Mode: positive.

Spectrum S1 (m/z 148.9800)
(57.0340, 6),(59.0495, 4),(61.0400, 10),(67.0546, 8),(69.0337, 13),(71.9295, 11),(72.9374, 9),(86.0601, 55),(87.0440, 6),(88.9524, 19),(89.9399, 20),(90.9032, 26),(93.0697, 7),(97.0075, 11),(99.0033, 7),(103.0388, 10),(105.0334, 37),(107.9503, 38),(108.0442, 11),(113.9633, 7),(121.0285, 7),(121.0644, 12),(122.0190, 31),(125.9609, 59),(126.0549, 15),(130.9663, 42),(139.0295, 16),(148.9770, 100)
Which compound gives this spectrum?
Likely inorganic or metal-containing ion. A better scan would help confirm this. It comes off at 0.1 min.

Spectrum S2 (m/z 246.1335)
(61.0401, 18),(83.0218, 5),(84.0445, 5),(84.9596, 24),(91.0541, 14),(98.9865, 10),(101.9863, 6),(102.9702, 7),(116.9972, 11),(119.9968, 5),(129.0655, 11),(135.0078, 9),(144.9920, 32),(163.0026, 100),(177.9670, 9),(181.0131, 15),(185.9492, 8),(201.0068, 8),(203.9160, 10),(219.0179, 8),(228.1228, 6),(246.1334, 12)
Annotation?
Low-mass fragments fit 84.0445 C4H6NO+. No formula scored well. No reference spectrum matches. It comes off at 0.2 min.

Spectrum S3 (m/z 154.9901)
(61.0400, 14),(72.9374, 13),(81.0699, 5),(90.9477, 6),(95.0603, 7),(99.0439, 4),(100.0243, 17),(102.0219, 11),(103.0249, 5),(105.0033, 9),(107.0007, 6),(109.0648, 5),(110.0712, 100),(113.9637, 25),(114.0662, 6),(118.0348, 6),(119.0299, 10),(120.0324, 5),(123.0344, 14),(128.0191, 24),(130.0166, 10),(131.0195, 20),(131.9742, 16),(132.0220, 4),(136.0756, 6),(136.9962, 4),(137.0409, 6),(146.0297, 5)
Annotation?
Likely inorganic or metal-containing ion. A better scan would help confirm this. It comes off at 0.2 min.

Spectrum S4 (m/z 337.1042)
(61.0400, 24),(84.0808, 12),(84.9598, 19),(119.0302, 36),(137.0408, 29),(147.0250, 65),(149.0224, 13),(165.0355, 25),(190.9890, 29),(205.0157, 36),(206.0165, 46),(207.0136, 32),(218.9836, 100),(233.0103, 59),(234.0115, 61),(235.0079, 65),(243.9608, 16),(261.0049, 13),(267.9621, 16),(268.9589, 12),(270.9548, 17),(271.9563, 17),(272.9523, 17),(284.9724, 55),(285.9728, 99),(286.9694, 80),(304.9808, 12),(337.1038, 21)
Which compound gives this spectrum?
Low-mass fragments fit 84.0808 C5H10N+. No formula scored well. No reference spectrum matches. It comes off at 0.2 min.

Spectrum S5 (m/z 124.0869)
(56.0499, 2) C3H6N+ loss of C3H4N2,(61.0400, 15),(63.0443, 7),(80.0496, 9) C5H6N+ loss of CH4N2,(82.9449, 11),(83.0217, 56),(83.0604, 50) C4H7N2+ loss of C2H3N,(91.0336, 2),(96.0679, 10),(97.0761, 25) C5H9N2+ loss of HCN,(119.0303, 2),(120.0436, 2),(124.0869, 100) C6H10N3+ precursor
Annotation?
The ion is C6H10N3+. May be an in-source fragment. It comes off at 0.2 min.

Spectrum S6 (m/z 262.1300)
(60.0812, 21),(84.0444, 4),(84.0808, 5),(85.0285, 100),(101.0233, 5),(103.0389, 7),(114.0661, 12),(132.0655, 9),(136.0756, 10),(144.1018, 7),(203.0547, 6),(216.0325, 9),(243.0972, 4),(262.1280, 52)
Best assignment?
Low-mass fragments fit 144.1018 C7H14NO2+, 132.0655 C5H10NO3+, 114.0661 C4H8N3O+, 103.0389 C4H7O3+, 85.0285 C4H5O2+, 60.0812 C3H10N+. Possible markers: 85.0285 (the acylcarnitine marker). No formula scored well. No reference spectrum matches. It comes off at 0.3 min.

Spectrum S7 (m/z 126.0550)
(55.0547, 1) C4H7+ loss of C2HNO2,(56.0499, 1) C3H6N+ loss of C3H2O2,(61.0400, 1),(70.0654, 1) C4H8N+ loss of C2O2,(77.0129, 1),(80.0496, 3) C5H6N+ loss of CH2O2,(81.0337, 2) C5H5O+ loss of CH3NO,(81.0448, 4),(82.0652, 3) C5H8N+ loss of CO2,(84.0444, 3) C4H6NO+ loss of C2H2O,(84.0808, 4),(96.0682, 2),(97.0761, 3),(98.0236, 2) C4H4NO2+ loss of C2H4,(98.0600, 2) C5H8NO+ loss of CO,(108.0112, 2),(108.0443, 14) C6H6NO+ loss of H2O,(109.0284, 1) C6H5O2+ loss of NH3,(109.0396, 1),(109.0477, 1),(109.0760, 3),(126.0550, 100) C6H8NO2+ precursor
Best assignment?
Likely formula C6H7NO2 ([M+H]+, ion C6H8NO2+). It comes off at 0.4 min.

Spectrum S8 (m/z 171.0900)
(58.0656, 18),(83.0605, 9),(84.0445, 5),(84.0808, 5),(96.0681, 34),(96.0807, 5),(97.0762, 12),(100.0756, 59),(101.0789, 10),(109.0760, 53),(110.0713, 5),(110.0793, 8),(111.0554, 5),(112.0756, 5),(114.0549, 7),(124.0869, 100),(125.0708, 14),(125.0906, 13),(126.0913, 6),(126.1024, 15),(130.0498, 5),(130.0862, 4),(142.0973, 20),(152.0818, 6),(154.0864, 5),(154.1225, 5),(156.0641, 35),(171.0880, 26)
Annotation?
Best ion formula, uncertain: C6H11N4O2+. It comes off at 0.4 min.

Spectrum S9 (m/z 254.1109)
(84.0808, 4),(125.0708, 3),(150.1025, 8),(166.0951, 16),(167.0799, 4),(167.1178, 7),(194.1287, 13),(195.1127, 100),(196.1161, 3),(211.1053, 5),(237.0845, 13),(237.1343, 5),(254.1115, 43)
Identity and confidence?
The ion is C9H17N3NaO4+. It comes off at 0.4 min.

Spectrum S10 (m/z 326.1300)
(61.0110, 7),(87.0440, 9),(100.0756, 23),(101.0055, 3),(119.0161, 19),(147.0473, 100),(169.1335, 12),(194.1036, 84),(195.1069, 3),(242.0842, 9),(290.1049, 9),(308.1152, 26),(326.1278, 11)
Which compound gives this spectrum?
Low-mass fragments fit 169.1335 C9H17N2O+, 100.0756 C5H10NO+, 87.0440 C4H7O2+. No formula scored well. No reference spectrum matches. It comes off at 0.4 min.

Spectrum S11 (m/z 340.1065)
(61.0110, 8) C2H5S+,(87.0440, 10) C4H7O2+,(101.0057, 3),(114.0662, 11),(119.0161, 21) C4H7O2S+,(147.0473, 100) C6H11O2S+,(148.0511, 3),(304.0841, 5) C12H18NO6S+ loss of 2 H2O,(322.0958, 7) C12H20NO7S+ loss of H2O,(340.1058, 15) C12H22NO8S+ precursor
Best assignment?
Best ion formula, uncertain: C12H22NO8S+. It comes off at 0.4 min.

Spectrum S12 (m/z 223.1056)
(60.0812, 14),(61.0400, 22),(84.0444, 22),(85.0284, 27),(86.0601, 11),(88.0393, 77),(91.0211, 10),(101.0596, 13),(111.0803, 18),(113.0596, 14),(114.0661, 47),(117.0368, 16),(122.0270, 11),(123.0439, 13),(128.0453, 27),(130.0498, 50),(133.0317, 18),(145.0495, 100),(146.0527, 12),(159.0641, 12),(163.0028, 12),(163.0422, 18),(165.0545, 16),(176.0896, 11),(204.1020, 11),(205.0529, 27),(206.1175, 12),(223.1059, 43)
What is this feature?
Low-mass fragments fit 130.0498 C5H8NO3+, 114.0661 C4H8N3O+, 113.0596 C6H9O2+, 111.0803 C7H11O+, 101.0596 C5H9O2+, 88.0393 C3H6NO2+, 86.0601 C4H8NO+, 85.0284 C4H5O2+, 84.0444 C4H6NO+, 60.0812 C3H10N+. Possible markers: 85.0284 (the acylcarnitine marker), 84.0444 (glutamate or glutamine fragment). No formula scored well. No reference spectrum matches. It comes off at 0.5 min.

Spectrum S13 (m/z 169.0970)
(70.0654, 53) C4H8N+ loss of C4H5NO2,(72.0446, 5) C3H6NO+ loss of C5H7NO,(81.0336, 8) C5H5O+ loss of C3H8N2O,(95.0127, 44) C5H3O2+ loss of C3H10N2,(96.0681, 12),(96.0807, 4) C6H10N+ loss of C2H3NO2,(97.0760, 6) C5H9N2+ loss of C3H4O2,(98.0600, 9) C5H8NO+ loss of C3H5NO,(100.0756, 20) C5H10NO+ loss of C3H3NO,(109.0760, 26) C6H9N2+ loss of C2H4O2,(120.0807, 19),(121.0758, 11) C7H9N2+ loss of CH4O2,(121.0841, 8),(122.0881, 15),(123.0551, 5) C6H7N2O+ loss of C2H6O,(124.0393, 20) C6H6NO2+ loss of C2H7N,(124.0758, 8) C7H10NO+ loss of CH3NO,(124.0867, 46),(125.0707, 9) C6H9N2O+ loss of C2H4O,(126.1023, 8),(133.0759, 7) C8H9N2+ loss of 2 H2O,(141.1021, 5) C7H13N2O+ loss of CO,(147.0250, 5),(151.0865, 81) C8H11N2O+ loss of H2O,(151.1228, 21),(152.0702, 6) C8H10NO2+ loss of NH3,(152.0903, 4),(169.0970, 100) C8H13N2O2+ precursor
What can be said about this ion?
Likely formula C8H12N2O2 ([M+H]+, ion C8H13N2O2+). It comes off at 0.5 min.

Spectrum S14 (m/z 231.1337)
(60.0812, 5) C3H10N+,(84.0808, 36) C5H10N+,(85.0284, 53) C4H5O2+,(126.0912, 100) C7H12NO+,(173.0805, 8) C8H13O4+ loss of C2H6N2,(189.1232, 7) C8H17N2O3+ loss of C2H2O,(213.1234, 3)
What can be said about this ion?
[M+H]+ of C10H18N2O4, probably N,N'-Diacetyl-lysine, CC(=O)NCCCCC(NC(C)=O)C(=O)O. Likely class: Carboxylic acids and derivatives. It comes off at 0.5 min.
Chance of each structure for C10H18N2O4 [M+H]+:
N,N'-Diacetyl-lysine, CC(=O)NCCCCC(NC(C)=O)C(=O)O, p=0.74
none of these, p=0.26

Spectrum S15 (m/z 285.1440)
(74.0061, 18),(84.0444, 58) C4H6NO+,(93.0698, 24) C7H9+,(97.0648, 63) C6H9O+,(101.0709, 19) C4H9N2O+,(102.0548, 18) C4H8NO2+,(111.0804, 69) C7H11O+,(114.0663, 18),(114.0913, 24) C6H12NO+,(123.0441, 16) C7H7O2+,(129.0657, 43) C5H9N2O2+,(130.0499, 100) C5H8NO3+,(139.0752, 35) C8H11O2+,(141.1021, 25) C7H13N2O+,(147.0763, 28) C5H11N2O3+,(153.0038, 28),(156.0769, 22),(156.1019, 63) C8H14NO2+,(186.0193, 12),(196.0460, 60),(211.1077, 43) C10H15N2O3+ loss of C3H6O2,(225.0255, 23),(238.0565, 21),(240.1221, 24) C12H18NO4+ loss of CH3NO,(242.0514, 32),(267.1334, 14) C13H19N2O4+ loss of H2O,(268.1169, 13) C13H18NO5+ loss of NH3,(285.1453, 13) C13H21N2O5+ precursor
Annotation?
Best ion formula, uncertain: C13H21N2O5+. It comes off at 0.7 min.

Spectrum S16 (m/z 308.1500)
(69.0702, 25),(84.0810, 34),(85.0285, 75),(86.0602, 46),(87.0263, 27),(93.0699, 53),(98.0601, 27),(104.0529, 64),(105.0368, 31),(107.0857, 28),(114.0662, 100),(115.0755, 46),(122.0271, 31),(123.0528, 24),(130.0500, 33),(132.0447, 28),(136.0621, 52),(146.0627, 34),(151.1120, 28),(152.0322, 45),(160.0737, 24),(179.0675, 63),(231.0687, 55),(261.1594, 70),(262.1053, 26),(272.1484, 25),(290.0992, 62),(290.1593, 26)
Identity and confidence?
Low-mass fragments fit 151.1120 C10H15O+, 130.0500 C5H8NO3+, 115.0755 C6H11O2+, 114.0662 C4H8N3O+, 107.0857 C8H11+, 98.0601 C5H8NO+, 93.0699 C7H9+, 86.0602 C4H8NO+, 85.0285 C4H5O2+, 84.0810 C5H10N+, 69.0702 C5H9+. Possible markers: 84.0810 (lysine or pipecolate immonium). No formula scored well. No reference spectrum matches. It comes off at 0.7 min.

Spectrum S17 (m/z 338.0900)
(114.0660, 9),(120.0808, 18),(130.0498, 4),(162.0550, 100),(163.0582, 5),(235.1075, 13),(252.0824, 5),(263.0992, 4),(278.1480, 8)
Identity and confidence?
Low-mass fragments fit 120.0808 C8H10N+, 114.0660 C4H8N3O+. Possible markers: 120.0808 (phenylalanine immonium). Tentative formulas, best first: C15H17ClN3O4+ (score 0.15, explains 68%). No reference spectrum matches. It comes off at 0.8 min.

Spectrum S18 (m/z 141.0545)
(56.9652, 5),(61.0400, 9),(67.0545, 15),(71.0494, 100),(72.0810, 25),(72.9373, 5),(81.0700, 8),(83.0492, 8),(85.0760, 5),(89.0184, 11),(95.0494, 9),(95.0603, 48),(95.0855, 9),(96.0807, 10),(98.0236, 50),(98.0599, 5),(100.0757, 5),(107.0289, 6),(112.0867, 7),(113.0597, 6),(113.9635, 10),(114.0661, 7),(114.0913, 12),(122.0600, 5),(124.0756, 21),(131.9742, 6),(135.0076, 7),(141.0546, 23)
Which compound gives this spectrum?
Best ion formula, uncertain: C7H9O3+. It comes off at 0.8 min.

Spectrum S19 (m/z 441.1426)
(85.0285, 11) C4H5O2+,(91.0388, 4) C3H7O3+,(92.0496, 11) C6H6N+,(94.0650, 20) C6H8N+,(100.0759, 10) C5H10NO+,(106.0652, 8) C7H8N+,(108.0444, 48) C6H6NO+,(114.0662, 17) C4H8N3O+,(120.0810, 4) C8H10N+,(124.0394, 4) C6H6NO2+,(124.0868, 50) C6H10N3+,(132.0656, 5) C5H10NO3+,(146.0601, 11) C9H8NO+,(156.0113, 15) C6H6NO2S+,(160.0758, 5) C10H10NO+,(188.0705, 42) C11H10NO2+,(204.0438, 89),(205.0976, 13) C11H13N2O2+,(211.0578, 21) C14H11S+,(253.1164, 27),(254.1006, 19),(270.0955, 4),(279.0907, 20) C12H15N4O2S+,(318.0641, 5) C12H16NO7S+,(321.1005, 5),(357.1442, 8),(405.1657, 9),(441.1429, 100) C18H25N4O7S+ precursor
What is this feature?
[M+H]+ of C18H24N4O7S, probably Cc1cc(C)nc(NS(=O)(=O)c2ccc(NC3OC(CO)C(O)C(O)C3O)cc2)n1. Likely class: Benzene and substituted derivatives. It comes off at 0.8 min.
Chance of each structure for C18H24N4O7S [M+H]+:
Cc1cc(C)nc(NS(=O)(=O)c2ccc(NC3OC(CO)C(O)C(O)C3O)cc2)n1, p=0.74
none of these, p=0.26

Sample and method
Organism or sample type: Homo sapiens
Mass spectrometer: Q Exactive
Preparation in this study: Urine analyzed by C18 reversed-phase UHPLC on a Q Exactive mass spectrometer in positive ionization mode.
Material: urine
Clinical group: type 1 diabetes
Method: C18 RP-UHPLC positive mode, Q Exactive
Title: SEED Grants - - Urine
Accession: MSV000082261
